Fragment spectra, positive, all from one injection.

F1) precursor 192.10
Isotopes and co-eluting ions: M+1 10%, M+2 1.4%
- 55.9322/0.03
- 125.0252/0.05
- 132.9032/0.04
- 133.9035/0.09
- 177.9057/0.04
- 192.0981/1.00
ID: Likely inorganic or metal-containing ion. A better scan would help confirm this. Confidence 0.78. It comes off at 503 s.

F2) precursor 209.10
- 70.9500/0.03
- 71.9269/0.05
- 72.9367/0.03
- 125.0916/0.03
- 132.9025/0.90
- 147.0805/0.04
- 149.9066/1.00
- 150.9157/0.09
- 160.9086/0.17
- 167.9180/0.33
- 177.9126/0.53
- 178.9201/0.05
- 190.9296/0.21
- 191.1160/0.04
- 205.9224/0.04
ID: Likely inorganic or metal-containing ion. Confidence 0.80. It comes off at 502 s.

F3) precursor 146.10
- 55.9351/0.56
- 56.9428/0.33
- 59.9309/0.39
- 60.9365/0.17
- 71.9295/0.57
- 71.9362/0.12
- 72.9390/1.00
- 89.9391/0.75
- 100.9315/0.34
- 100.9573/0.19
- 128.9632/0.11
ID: Likely inorganic or metal-containing ion. Confidence 0.80. It comes off at 504 s.

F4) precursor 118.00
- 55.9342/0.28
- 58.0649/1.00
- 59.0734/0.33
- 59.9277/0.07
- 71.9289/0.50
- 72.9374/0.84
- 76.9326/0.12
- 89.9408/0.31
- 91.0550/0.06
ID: Likely inorganic or metal-containing ion. Confidence 0.80. It comes off at 504 s.

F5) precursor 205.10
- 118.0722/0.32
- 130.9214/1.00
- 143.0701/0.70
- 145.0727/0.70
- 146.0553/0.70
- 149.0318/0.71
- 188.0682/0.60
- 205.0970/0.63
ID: Likely inorganic or metal-containing ion. A better scan would help confirm this. Confidence 0.78. The spectrum may be mixed. It comes off at 504 s.

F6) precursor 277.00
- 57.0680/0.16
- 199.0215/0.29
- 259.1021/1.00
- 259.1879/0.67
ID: Likely inorganic or metal-containing ion. A better scan would help confirm this. Confidence 0.78. It comes off at 504 s.

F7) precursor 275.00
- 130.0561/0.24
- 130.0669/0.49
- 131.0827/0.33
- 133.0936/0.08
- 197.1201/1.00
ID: Likely inorganic or metal-containing ion. A better scan would help confirm this. Confidence 0.78. It comes off at 502 s.

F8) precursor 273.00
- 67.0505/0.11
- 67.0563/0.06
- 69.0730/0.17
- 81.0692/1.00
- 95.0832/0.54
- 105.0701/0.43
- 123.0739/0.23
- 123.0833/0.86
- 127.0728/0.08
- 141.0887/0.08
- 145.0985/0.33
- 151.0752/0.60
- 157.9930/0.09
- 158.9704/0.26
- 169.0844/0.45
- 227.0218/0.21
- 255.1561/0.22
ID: Likely inorganic or metal-containing ion. A better scan would help confirm this. Confidence 0.78. It comes off at 502 s.

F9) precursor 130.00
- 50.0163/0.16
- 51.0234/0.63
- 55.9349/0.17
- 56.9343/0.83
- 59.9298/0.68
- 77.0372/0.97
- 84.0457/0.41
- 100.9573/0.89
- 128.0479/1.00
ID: Likely inorganic or metal-containing ion. A better scan would help confirm this. Confidence 0.78. It comes off at 504 s.

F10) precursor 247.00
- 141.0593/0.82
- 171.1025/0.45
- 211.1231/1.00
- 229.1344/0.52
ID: Likely inorganic or metal-containing ion. A better scan would help confirm this. Confidence 0.78. It comes off at 502 s.

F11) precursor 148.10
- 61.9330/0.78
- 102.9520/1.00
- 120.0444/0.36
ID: Likely inorganic or metal-containing ion. A better scan would help confirm this. Confidence 0.77. It comes off at 503 s.

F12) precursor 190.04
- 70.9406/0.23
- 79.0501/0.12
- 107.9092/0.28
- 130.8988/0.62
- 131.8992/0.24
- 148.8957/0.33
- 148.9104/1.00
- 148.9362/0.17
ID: Likely inorganic or metal-containing ion. A better scan would help confirm this. Confidence 0.78. It comes off at 503 s.

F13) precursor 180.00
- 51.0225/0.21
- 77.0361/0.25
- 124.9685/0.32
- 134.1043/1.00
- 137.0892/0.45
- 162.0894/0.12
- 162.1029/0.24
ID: Likely inorganic or metal-containing ion. A better scan would help confirm this. Confidence 0.78. It comes off at 502 s.

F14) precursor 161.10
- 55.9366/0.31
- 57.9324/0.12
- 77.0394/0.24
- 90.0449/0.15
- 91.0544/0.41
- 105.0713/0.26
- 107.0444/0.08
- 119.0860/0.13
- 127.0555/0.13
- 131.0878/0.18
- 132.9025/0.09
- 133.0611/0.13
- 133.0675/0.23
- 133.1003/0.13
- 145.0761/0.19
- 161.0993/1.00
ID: Likely inorganic or metal-containing ion. A better scan would help confirm this. Confidence 0.78. It comes off at 504 s.

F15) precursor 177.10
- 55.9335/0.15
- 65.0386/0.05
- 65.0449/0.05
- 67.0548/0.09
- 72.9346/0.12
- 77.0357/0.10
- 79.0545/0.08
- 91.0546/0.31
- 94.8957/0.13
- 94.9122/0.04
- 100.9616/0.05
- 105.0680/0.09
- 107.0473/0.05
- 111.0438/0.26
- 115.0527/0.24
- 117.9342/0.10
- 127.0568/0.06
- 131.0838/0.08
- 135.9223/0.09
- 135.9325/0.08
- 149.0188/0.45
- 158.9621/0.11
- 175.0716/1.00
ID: Likely inorganic or metal-containing ion. A better scan would help confirm this. Confidence 0.78. It comes off at 504 s.

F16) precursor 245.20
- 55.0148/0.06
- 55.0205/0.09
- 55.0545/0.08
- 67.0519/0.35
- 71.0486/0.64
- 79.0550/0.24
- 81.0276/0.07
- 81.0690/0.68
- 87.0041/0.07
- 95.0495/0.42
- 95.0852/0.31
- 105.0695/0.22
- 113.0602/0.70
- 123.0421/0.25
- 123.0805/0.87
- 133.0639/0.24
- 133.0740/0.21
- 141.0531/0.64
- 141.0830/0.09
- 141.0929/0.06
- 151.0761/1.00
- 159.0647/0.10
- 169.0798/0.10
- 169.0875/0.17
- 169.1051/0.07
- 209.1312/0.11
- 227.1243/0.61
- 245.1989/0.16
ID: Likely inorganic or metal-containing ion. A better scan would help confirm this. Confidence 0.78. It comes off at 502 s.

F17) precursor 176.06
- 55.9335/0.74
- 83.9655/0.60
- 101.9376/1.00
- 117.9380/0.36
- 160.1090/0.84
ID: Likely inorganic or metal-containing ion. A better scan would help confirm this. Confidence 0.78. It comes off at 503 s.

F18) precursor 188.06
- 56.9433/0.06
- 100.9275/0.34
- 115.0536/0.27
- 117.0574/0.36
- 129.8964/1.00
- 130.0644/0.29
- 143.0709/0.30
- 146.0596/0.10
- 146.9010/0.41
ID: Likely inorganic or metal-containing ion. A better scan would help confirm this. Confidence 0.78. It comes off at 503 s.

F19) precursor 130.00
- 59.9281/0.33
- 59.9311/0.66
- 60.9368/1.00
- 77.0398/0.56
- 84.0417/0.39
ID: Likely inorganic or metal-containing ion. A better scan would help confirm this. Confidence 0.78. It comes off at 502 s.

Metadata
Source: Mus musculus
Instrument: ABI Sciex 5600 TripleTOF
Material: serum
Treatment: none (chow diet)
Genotype: Ahr knockout (Ahr-/-)
Sample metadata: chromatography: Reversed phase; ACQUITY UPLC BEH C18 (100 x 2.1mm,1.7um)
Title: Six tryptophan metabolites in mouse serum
